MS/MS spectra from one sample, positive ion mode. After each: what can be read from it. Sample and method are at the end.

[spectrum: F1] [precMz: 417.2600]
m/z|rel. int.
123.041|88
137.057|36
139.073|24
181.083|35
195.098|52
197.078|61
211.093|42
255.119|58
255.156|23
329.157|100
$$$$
No annotation. Retention 5.4 min.

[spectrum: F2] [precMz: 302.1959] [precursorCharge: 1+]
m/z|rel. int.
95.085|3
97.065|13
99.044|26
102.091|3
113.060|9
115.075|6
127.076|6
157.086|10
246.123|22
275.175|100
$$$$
Small ions: 157.086 C8H13O3+, 127.076 C7H11O2+, 113.060 C6H9O2+, 99.044 C5H7O2+. Retention 6.0 min.

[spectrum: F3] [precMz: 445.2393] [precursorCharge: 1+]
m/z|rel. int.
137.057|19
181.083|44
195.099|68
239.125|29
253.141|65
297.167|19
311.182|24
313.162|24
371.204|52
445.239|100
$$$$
Ion formula probably C20H38NaO9+. Retention 5.3 min.
Peaks:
- 445.239: precursor
- 371.204: C17H32NaO7+ (loss of C3H6O2)
- 313.162: C14H26NaO6+
- 311.182: C15H28NaO5+
- 297.167: C14H26NaO5+
- 253.141: C12H22NaO4+
- 239.125: C11H20NaO4+
- 195.099: C9H16NaO3+
- 181.083: C8H14NaO3+
- 137.057: C6H10NaO2+

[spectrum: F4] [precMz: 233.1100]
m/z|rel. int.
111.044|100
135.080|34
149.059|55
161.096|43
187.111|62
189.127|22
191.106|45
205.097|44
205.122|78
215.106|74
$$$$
Not annotated. Retention 7.0 min.

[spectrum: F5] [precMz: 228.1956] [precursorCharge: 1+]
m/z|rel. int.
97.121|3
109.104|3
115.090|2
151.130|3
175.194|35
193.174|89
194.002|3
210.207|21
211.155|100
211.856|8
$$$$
Ion formula C13H26NO2+; adduct and structure open. A better scan would help confirm this. Retention 6.9 min.

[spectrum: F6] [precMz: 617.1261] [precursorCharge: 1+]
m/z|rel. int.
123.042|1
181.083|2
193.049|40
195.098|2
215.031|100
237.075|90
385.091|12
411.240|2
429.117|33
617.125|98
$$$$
Tentatively O=C(O)c1ccc(C(=O)OCCOC(=O)c2ccc(C(=O)OCCOC(=O)c3ccc(C(=O)OCCO)cc3)cc2)cc1 (C30H26O13, [M+Na]+). Likely class: Carboxylic acids and derivatives. Retention 5.4 min.
Structure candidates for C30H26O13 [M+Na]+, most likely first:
- O=C(O)c1ccc(C(=O)OCCOC(=O)c2ccc(C(=O)OCCOC(=O)c3ccc(C(=O)OCCO)cc3)cc2)cc1 68%
- not listed 32%
Peaks:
- 617.125: precursor
- 237.075: C12H13O5+
- 215.031: C10H8NaO4+
- 193.049: C10H9O4+

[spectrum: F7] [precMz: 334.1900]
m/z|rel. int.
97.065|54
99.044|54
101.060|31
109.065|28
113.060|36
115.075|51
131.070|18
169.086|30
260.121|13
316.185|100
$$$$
Small ions: 113.060 C6H9O2+, 97.065 C6H9O+. Retention 5.1 min.

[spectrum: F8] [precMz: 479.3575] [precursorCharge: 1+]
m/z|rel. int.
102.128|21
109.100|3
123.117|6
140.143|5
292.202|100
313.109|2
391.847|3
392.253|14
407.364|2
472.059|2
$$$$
Ranked ion formulas (unconfirmed): C26H47N4O4+ (74% of fragment height). Small ions: 140.143 C9H18N+, 123.117 C9H15+, 102.128 C6H16N+. Retention 6.9 min.

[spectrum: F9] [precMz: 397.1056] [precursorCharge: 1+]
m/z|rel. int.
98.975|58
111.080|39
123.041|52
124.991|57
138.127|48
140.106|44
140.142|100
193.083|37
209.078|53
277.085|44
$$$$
Small ions: 140.142 C9H18N+, 138.127 C9H16N+. Retention 6.5 min.

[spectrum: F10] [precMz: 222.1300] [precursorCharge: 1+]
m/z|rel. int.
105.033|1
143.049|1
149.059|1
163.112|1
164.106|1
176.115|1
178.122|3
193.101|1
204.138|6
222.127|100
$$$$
Unassigned. Retention 6.2 min.

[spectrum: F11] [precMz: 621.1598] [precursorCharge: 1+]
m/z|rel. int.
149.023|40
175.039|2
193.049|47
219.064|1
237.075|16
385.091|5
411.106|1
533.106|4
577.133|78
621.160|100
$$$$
Ranked ion formulas (unconfirmed): C32H29O13+ (100% of fragment height). If right, neutral C32H28O13, [M+H]+. Under C32H29O13+: fragments: 577.133 C30H25O12+, 533.106 C28H21O11+, 385.091 C20H17O8+, 237.075 C12H13O5+, 193.049 C10H9O4+, 149.023 C8H5O3+. Retention 7.2 min.

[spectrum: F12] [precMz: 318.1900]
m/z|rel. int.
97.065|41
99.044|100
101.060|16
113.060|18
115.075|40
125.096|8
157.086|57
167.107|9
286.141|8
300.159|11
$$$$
Ranked ion formulas (unconfirmed): C15H28NO6+ (89% of fragment height). Under C15H28NO6+: fragment formulas: 167.107 C10H15O2+, 157.086 C8H13O3+, 125.096 C8H13O+, 115.075 C6H11O2+, 113.060 C6H9O2+, 101.060 C5H9O2+, 99.044 C5H7O2+, 97.065 C6H9O+. Retention 5.9 min.

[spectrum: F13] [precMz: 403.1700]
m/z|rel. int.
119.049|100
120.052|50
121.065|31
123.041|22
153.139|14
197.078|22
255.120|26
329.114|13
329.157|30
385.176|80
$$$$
Small ions: 153.139 C9H17N2+. Retention 7.0 min.

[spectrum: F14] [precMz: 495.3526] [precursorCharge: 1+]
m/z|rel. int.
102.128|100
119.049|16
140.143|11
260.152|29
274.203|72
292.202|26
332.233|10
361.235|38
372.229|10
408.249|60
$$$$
Small ions: 140.143 C9H18N+, 102.128 C6H16N+. Retention 7.3 min.

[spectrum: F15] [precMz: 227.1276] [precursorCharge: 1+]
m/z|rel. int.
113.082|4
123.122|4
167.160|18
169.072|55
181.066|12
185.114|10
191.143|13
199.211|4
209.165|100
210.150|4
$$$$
Ion formula C12H19O4+; adduct and structure open. A better scan would help confirm this. Much of the strong signal is not assigned to this ion. Retention 5.0 min.

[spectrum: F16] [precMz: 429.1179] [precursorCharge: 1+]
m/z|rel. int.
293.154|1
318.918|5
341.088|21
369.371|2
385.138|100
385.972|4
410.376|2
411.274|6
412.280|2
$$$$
Ion formula C22H21O9+; adduct and structure open. A better scan would help confirm this. Much of the strong signal is not assigned to this ion. Retention 7.6 min.

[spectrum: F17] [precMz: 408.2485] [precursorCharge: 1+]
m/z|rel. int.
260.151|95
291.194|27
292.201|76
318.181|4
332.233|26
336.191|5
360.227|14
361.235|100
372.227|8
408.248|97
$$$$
Ranked ion formulas (unconfirmed): C21H34N3O5+ (98% of fragment height). If right, neutral C21H33N3O5, [M+H]+. Under C21H34N3O5+: fragments: 372.227 C21H30N3O3+, 360.227 C20H30N3O3+, 336.191 C17H26N3O4+, 332.233 C19H30N3O2+, 292.201 C16H26N3O2+. Retention 6.7 min.

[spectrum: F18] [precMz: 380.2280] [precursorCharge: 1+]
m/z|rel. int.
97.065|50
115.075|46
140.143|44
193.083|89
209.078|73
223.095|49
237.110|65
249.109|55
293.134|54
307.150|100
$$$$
Small ions: 140.143 C9H18N+, 115.075 C6H11O2+, 97.065 C6H9O+. Retention 5.0 min.

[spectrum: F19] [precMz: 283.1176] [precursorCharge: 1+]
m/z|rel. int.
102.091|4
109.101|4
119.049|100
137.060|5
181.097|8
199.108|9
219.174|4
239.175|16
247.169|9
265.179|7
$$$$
Likely formula C14H18O6 ([M+H]+, ion C14H19O6+). Retention 6.5 min.
Peaks:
- 137.060: C8H9O2+
- 119.049: C8H7O+
- 109.101: C8H13+

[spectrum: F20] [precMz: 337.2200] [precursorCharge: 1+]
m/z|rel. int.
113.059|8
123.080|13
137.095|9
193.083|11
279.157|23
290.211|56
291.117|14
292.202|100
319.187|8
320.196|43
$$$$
Unknown. Retention 5.9 min.

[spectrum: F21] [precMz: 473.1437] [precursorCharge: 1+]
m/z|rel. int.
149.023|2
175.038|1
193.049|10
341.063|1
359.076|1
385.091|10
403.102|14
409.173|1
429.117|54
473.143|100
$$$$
Tentatively O=C1OCCOCCOC(=O)c2cccc(c2)C(=O)OCCOCCOC(=O)c2cccc1c2 or a related isomer (C24H24O10, [M+H]+). Retention 7.4 min.
Structure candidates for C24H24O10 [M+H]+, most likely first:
- O=C1OCCOCCOC(=O)c2ccc(cc2)C(=O)OCCOCCOC(=O)c2ccc1cc2 30%
- O=C1OCCOCCOC(=O)c2cccc(c2)C(=O)OCCOCCOC(=O)c2cccc1c2 26%
- O=C1OCCOCCOC(=O)c2ccccc2C(=O)OCCOCCOC(=O)c2ccccc21 5%
- not listed 39%
Peaks:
- 473.143: precursor
- 429.117: C22H21O9+ (loss of C2H4O)
- 403.102: C20H19O9+ (loss of C4H6O)
- 385.091: C20H17O8+ (loss of C4H8O2)
- 193.049: C10H9O4+
- 149.023: C8H5O3+

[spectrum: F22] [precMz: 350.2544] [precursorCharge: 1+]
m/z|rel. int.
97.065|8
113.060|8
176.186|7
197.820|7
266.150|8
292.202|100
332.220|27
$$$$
Small ions: 113.060 C6H9O2+, 97.065 C6H9O+. Retention 5.7 min.

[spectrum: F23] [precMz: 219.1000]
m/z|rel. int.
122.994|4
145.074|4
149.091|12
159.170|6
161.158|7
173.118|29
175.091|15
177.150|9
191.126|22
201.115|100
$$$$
Ion formula C13H15O3+; adduct and structure open. A better scan would help confirm this. Much of the strong signal is not assigned to this ion. Retention 6.7 min.

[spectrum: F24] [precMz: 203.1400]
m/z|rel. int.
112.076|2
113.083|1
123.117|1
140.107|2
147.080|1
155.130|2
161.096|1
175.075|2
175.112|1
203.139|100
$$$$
Ion formula probably C9H19N2O3+. A better scan would help confirm this. Retention 6.4 min.

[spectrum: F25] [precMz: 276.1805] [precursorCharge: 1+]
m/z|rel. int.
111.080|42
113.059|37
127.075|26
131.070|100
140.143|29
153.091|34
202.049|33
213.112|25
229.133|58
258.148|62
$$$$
Ion formula C13H26NO5+; adduct and structure open. Another ion of the same compound would help confirm this. Retention 5.2 min.

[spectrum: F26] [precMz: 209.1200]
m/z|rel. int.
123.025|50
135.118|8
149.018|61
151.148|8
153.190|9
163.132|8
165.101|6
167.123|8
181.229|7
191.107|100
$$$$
Small ions: 163.132 C8H19O3+. Retention 6.3 min.

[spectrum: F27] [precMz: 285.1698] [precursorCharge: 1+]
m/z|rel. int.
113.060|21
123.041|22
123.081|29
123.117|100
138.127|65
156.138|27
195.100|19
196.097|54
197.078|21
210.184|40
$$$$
Neutral losses: C6H10O5 to 123.117. Small ions: 138.127 C9H16N+, 123.117 C9H15+, 123.081 C8H11O+, 113.060 C6H9O2+. Retention 5.2 min.

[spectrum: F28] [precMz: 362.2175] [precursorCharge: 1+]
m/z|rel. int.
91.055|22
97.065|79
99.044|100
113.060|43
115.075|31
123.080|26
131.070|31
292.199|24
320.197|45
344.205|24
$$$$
Ion formula C17H32NO7+; adduct and structure open. A better scan would help confirm this. Retention 6.8 min.
Peaks:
- 344.205: C17H30NO6+ (loss of H2O)
- 131.070: C6H11O3+
- 123.080: C8H11O+
- 115.075: C6H11O2+
- 113.060: C6H9O2+
- 99.044: C5H7O2+
- 97.065: C6H9O+
- 91.055: C7H7+

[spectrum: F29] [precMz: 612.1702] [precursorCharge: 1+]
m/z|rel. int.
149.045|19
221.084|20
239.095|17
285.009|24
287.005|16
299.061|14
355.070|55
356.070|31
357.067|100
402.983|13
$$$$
Ion formula probably C30H30NO13+. Likely class: Carboxylic acids and derivatives. Another ion of the same compound would help confirm this. Retention 5.3 min.
Peaks:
- 357.067: C11H17O13+
- 355.070: C18H13NO7+•
- 299.061: C9H15O11+
- 285.009: C7H9O12+
- 239.095: C15H13NO2+•
- 221.084: C15H11NO+•
- 149.045: C5H9O5+

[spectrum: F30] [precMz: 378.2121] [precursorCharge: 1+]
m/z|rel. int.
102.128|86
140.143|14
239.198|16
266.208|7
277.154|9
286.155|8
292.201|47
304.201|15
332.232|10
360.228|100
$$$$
Small ions: 140.143 C9H18N+, 102.128 C6H16N+. Retention 7.0 min.

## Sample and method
Species: Homo sapiens
Instrument: LTQ Orbitrap Velos
This injection: time: 48 h; extract: MPLEx chloroform/methanol, lipid phase; material: primary human airway epithelial cells; method: lipidomics, positive mode, LC-MS/MS, LTQ Orbitrap Velos; treatment: mock infection
Title: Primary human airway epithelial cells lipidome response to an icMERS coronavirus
